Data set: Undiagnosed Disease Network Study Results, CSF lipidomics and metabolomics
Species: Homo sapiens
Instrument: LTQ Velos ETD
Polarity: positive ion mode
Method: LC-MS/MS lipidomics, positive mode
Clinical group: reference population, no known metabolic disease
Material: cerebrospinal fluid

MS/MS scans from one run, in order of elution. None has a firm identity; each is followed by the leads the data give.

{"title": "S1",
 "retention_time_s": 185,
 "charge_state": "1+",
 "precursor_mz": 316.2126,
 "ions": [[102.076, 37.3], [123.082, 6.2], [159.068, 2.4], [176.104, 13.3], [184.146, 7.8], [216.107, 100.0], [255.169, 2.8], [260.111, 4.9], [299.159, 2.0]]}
Ion formula C16H30NO5+; adduct and structure open. A better scan would help confirm this.

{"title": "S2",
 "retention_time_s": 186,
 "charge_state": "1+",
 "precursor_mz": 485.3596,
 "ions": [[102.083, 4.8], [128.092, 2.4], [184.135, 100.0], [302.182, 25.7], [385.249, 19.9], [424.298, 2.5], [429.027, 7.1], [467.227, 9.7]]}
Ion formula C26H49N2O6+; adduct and structure open. A better scan would help confirm this. Much of the strong signal is not assigned to this ion.

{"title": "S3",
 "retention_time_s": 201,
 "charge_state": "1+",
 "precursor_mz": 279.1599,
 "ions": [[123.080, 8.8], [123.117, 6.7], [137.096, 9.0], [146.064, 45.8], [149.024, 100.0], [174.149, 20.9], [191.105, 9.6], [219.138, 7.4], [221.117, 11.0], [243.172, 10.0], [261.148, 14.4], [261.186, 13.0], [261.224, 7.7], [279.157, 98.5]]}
Likely formula C16H22O4 ([M+H]+, ion C16H23O4+). Class: Benzene and substituted derivatives. Estimated probability 0.78.
Fragment ions: 123.080 C8H11O+; 123.117 C9H15+; 137.096 C9H13O+; 149.024 C8H5O3+; 219.138 C14H19O2+ (C2H4O2 lost); 221.117 C13H17O3+ (C3H6O lost); 261.148 C16H21O3+ (H2O lost); 279.157 precursor
